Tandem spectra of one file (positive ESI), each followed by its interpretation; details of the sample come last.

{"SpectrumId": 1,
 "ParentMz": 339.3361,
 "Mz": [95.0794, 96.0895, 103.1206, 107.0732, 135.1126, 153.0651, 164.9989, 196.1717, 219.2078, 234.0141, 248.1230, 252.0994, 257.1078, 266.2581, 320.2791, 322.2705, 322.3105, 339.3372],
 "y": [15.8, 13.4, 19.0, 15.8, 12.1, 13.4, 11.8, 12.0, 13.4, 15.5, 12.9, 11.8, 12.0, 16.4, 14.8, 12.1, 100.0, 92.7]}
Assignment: A weak lead: FA 18:1 amide of 1,3-diaminopropane, C21H42N2O, [M+H]+. Much of the strong signal is not assigned to this ion. It comes off at 342 s.

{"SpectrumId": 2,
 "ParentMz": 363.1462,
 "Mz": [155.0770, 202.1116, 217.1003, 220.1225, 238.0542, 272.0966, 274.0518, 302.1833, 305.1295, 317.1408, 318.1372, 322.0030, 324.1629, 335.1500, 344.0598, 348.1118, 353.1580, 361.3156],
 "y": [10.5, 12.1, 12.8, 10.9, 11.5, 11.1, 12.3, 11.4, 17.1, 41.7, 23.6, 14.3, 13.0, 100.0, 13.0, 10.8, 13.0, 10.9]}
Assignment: Mass differences fit CO to 335.1500, CH2O2 to 317.1408. It comes off at 343 s.

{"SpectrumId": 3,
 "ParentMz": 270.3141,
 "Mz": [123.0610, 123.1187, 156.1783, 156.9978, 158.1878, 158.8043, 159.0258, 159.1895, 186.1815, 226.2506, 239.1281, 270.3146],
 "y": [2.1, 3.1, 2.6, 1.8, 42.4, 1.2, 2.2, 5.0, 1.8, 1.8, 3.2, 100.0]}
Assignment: The ion is C18H40N+. A better scan would help confirm this. It comes off at 347 s.

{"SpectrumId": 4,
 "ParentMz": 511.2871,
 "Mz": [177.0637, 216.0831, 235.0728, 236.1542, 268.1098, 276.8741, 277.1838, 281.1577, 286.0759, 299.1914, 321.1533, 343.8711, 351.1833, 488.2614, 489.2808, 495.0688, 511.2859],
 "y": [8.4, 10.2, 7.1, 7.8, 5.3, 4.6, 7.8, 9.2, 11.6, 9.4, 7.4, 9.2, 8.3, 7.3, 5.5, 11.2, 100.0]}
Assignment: Ion formula probably C25H44NaO9+. Another ion of the same compound would help confirm this. It comes off at 347 s.

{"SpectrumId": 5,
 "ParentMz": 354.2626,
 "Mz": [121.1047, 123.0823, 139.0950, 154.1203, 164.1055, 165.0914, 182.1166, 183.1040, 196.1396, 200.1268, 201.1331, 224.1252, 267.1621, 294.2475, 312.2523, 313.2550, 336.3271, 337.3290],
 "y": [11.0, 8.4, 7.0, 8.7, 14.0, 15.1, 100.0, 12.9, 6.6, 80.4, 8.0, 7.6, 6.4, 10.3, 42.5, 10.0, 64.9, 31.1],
 "ann": ["", "", "", "", "C10H14NO+", "C10H13O2+", "C10H16NO2+", "", "", "C10H18NO3+", "", "", "", "", "C18H34NO3+", "", "", ""]}
Assignment: C20H36NO4+; most likely C20H35NO4 as [M+H]+. No structure assigned. It comes off at 368 s.

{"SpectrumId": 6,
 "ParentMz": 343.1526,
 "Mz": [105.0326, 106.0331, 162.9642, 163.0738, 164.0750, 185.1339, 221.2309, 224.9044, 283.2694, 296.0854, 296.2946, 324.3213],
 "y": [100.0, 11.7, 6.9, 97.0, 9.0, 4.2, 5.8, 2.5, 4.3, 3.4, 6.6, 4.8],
 "ann": ["C7H5O+ benzoyl", "", "", "C10H11O2+ (*CC(C)OC(=O)c1ccccc1)", "", "", "", "", "", "", "", ""]}
Assignment: Likely Di(propylene glycol) dibenzoate, CC(COCC(C)OC(=O)c1ccccc1)OC(=O)c1ccccc1 (C20H22O5, [M+H]+). A better scan would help confirm this. It comes off at 375 s.
Structure candidates for C20H22O5 [M+H]+, most likely first: Di(propylene glycol) dibenzoate, CC(COCC(C)OC(=O)c1ccccc1)OC(=O)c1ccccc1, p=0.72; 2-(2-benzoyloxypropoxy)propyl benzoate, CC(COC(=O)c1ccccc1)OCC(C)OC(=O)c1ccccc1, p=0.08; 3-(2-benzoyloxypropoxy)propyl benzoate, CC(COCCCOC(=O)c1ccccc1)OC(=O)c1ccccc1, p=0.05; 3-(3-benzoyloxypropoxy)propyl benzoate, O=C(OCCCOCCCOC(=O)c1ccccc1)c1ccccc1, p=0.03; not listed, p=0.12

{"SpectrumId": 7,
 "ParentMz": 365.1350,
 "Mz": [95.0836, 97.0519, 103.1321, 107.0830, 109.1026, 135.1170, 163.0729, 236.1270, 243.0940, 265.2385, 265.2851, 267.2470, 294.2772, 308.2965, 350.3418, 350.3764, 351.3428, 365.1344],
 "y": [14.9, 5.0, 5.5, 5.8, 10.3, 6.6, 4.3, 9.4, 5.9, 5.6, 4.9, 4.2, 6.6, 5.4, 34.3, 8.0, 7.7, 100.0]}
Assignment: Ion formula probably C20H22NaO5+. It comes off at 380 s.

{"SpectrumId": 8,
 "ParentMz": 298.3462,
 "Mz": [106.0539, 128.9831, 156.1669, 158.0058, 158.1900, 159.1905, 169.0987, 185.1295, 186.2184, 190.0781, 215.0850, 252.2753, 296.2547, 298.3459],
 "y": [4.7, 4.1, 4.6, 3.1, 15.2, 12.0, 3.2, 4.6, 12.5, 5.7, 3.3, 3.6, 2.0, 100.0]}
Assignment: The ion is C20H44N+. It comes off at 381 s.

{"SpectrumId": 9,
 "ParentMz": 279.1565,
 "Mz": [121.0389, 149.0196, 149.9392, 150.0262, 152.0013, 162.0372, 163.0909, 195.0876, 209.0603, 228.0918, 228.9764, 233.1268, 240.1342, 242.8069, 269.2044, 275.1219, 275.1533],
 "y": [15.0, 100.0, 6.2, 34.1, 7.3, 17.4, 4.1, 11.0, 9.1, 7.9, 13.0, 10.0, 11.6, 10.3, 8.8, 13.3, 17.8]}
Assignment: Ion formula probably C16H23O4+. A better scan would help confirm this. Much of the strong signal is not assigned to this ion. It comes off at 387 s.

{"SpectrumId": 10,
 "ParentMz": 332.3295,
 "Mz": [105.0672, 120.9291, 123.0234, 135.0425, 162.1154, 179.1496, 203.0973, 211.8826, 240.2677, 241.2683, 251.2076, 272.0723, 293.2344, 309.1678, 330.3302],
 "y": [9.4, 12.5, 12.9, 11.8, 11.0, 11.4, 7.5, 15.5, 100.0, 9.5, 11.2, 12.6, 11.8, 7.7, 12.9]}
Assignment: [M]+ of C23H42N: Benzyl-dimethyl-tetradecylammonium, CCCCCCCCCCCCCC[N+](C)(C)Cc1ccccc1, or an isomer much like it. It comes off at 394 s.

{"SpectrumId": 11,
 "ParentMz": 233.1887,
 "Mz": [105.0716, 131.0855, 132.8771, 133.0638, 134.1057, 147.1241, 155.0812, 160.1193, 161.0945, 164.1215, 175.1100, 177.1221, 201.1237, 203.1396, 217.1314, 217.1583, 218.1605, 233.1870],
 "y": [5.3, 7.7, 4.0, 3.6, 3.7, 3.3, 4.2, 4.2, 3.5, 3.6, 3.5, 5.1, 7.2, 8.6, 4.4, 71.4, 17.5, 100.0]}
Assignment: By mass alone: 131.0855 C10H11+. Candidate ion formulas, none certain: C16H25O+ (score 0.35, explains 37%). It comes off at 397 s.

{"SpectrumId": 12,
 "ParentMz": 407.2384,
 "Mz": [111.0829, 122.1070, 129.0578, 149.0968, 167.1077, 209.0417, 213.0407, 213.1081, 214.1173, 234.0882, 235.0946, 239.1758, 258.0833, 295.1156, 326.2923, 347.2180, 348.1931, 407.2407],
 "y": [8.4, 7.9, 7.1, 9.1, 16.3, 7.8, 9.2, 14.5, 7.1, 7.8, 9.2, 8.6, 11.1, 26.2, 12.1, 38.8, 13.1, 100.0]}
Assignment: Mass differences fit C2H4O2 to 347.2180. By mass alone: 167.1077 C10H15O2+, 149.0968 C10H13O+. It comes off at 399 s.

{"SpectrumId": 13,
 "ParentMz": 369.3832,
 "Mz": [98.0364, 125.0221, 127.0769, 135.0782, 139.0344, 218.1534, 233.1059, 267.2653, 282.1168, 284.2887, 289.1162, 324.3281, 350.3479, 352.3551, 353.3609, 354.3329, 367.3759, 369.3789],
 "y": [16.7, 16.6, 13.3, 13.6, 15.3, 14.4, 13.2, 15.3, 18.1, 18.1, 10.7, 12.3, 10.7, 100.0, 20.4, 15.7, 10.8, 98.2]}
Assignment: Mass differences fit NH3 to 352.3551. Candidate ion formulas, none certain: C23H49N2O+ (score 0.30, explains 17%). It comes off at 401 s.

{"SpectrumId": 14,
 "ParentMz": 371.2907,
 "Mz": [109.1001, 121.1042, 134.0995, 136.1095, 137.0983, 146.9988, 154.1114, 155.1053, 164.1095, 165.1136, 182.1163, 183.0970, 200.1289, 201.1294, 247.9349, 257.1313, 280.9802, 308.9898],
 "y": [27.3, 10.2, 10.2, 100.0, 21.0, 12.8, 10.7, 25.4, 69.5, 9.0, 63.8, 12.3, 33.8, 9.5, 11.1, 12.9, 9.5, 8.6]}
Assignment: Ion formula probably C20H39N2O4+. Another ion of the same compound would help confirm this. Much of the strong signal is not assigned to this ion. It comes off at 414 s.

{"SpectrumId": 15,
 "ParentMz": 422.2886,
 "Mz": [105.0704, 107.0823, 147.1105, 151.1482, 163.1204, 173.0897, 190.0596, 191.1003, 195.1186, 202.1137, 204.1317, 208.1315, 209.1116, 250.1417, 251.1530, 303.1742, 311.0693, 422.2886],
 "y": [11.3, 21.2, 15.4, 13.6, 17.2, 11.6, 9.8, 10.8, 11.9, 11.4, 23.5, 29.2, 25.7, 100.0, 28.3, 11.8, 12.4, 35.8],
 "ann": ["C8H9+", "", "", "C11H19+", "", "", "", "", "", "", "", "C12H18NO2+", "", "C14H20NO3+", "", "", "", "C24H40NO5+ precursor"]}
Assignment: Ion formula probably C24H40NO5+. It comes off at 419 s.

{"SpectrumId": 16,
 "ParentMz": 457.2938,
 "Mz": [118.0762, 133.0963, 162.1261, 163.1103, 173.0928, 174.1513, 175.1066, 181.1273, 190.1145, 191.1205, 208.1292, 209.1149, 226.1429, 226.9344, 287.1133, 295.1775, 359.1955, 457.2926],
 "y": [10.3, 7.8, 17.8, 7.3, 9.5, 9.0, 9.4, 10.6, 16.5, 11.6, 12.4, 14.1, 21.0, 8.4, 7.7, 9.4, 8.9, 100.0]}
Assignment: Ion formula probably C28H41O5+. A better scan would help confirm this. It comes off at 420 s.

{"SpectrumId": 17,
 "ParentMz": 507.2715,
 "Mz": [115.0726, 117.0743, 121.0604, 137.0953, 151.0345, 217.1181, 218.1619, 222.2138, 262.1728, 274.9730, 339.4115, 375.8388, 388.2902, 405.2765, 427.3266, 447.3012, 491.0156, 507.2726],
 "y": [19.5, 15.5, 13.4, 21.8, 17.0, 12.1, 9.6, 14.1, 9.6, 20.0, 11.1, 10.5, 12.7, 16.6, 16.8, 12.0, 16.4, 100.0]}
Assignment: Ion formula probably C29H40NaO6+. Another ion of the same compound would help confirm this. It comes off at 425 s.

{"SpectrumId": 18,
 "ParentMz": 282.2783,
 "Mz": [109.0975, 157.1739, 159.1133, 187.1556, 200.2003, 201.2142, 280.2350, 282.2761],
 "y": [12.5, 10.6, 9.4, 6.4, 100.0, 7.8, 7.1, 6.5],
 "ann": ["", "", "", "", "C12H26NO+", "", "", "C18H36NO+ precursor"]}
Assignment: C18H36NO+; most likely C18H35NO as [M+H]+. No structure assigned. It comes off at 432 s.

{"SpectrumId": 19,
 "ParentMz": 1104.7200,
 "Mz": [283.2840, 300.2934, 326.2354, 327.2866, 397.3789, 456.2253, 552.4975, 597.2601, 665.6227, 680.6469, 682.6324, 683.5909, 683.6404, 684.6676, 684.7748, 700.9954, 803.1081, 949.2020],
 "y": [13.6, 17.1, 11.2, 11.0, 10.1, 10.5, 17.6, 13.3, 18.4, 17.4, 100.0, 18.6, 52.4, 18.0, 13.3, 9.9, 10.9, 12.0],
 "ann": ["", "", "", "C20H39O3+", "C29H49+", "", "", "", "", "", "C42H84NO5+", "", "", "", "", "", "", ""]}
Assignment: Ion formula probably C54H107NO19P+. A better scan would help confirm this. It comes off at 434 s.
Structure candidates for C54H106NO19P [M+H]+, most likely first: MIPC-D (C24), CCCCCCCCCCCCCCCCCCCCCC(O)C(O)C(=O)NC(COP(=O)(O)OC1C(O)C(O)C(O)C(O)C1OC1OC(CO)C(O)C(O)C1O)C(O)C(O)CCCCCCCCCCCCCC, p=0.23; not listed, p=0.77

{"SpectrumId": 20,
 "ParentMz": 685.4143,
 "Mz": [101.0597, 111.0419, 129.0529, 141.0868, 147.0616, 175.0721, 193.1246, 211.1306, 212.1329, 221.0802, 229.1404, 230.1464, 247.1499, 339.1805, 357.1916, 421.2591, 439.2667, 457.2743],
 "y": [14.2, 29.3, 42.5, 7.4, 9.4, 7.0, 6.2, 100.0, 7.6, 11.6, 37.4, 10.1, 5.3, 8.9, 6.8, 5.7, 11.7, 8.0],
 "ann": ["C5H9O2+", "", "", "", "", "", "", "C12H19O3+", "", "C12H13O4+", "", "", "", "C18H27O6+", "C18H29O7+", "C24H37O6+", "C24H39O7+", ""]}
Assignment: Ion formula probably C36H61O12+. Another ion of the same compound would help confirm this. It comes off at 436 s.

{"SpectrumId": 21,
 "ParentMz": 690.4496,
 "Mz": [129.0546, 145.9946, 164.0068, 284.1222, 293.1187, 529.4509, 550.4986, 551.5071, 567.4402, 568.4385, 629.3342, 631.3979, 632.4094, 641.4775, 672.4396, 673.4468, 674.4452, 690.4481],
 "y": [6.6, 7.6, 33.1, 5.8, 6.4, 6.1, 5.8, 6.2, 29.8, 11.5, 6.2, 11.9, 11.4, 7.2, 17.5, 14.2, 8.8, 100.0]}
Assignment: Ion formula probably C39H65NO7P+. It comes off at 438 s.

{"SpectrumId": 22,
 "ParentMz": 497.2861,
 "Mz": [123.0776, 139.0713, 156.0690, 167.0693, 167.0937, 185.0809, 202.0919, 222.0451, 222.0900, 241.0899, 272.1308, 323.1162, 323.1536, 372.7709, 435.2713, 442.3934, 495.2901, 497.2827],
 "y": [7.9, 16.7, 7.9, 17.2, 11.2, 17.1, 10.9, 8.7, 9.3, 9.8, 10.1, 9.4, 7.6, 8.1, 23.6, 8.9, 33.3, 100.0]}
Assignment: Ion formula probably C28H42NaO6+. Another ion of the same compound would help confirm this. It comes off at 441 s.

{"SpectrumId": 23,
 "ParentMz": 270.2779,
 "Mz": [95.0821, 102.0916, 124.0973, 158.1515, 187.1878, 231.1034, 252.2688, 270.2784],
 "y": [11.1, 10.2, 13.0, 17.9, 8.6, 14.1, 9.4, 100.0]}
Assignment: Ion formula probably C17H36NO+. It comes off at 446 s.

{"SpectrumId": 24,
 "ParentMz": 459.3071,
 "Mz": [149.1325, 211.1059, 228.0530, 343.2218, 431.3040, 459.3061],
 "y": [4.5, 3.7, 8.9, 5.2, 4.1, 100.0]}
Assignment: Ion formula probably C28H43O5+. A better scan would help confirm this. It comes off at 446 s.

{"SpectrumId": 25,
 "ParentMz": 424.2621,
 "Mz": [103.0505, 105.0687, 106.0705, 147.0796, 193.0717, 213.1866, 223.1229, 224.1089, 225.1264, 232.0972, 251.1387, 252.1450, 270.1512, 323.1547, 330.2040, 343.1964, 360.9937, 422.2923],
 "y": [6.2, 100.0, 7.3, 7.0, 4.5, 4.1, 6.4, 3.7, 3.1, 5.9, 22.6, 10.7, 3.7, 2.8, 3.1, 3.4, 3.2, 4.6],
 "ann": ["", "C8H9+", "", "C10H11O+", "", "", "", "", "", "", "", "", "", "", "", "", "", ""]}
Assignment: The ion is C30H34NO+. A better scan would help confirm this. It comes off at 448 s.
Structure candidates for C30H30O [M+NH4]+, most likely first: 2,4,5-tris(1-phenylethyl)phenol, CC(c1ccccc1)c1cc(C(C)c2ccccc2)c(C(C)c2ccccc2)cc1O, p=0.20; 2,3,6-tris(1-phenylethyl)phenol, CC(c1ccccc1)c1ccc(C(C)c2ccccc2)c(C(C)c2ccccc2)c1O, p=0.12; 2,4,6-tris(1-phenylethyl)phenol, CC(c1ccccc1)c1cc(C(C)c2ccccc2)c(O)c(C(C)c2ccccc2)c1, p=0.08; 2,3,5-tris(1-phenylethyl)phenol, CC(c1ccccc1)c1cc(O)c(C(C)c2ccccc2)c(C(C)c2ccccc2)c1, p=0.05; 3,4,5-tris(1-phenylethyl)phenol, CC(c1ccccc1)c1cc(O)cc(C(C)c2ccccc2)c1C(C)c1ccccc1, p=0.04; not listed, p=0.51

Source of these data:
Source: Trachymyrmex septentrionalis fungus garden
Mass spectrometer: maXis
Material: fungus garden
Extract: DCM:MeOH 2:1
Method: C18 UHPLC, maXis Q-TOF ESI
Dataset: 20180213 NSF FGA metadata MassIVE
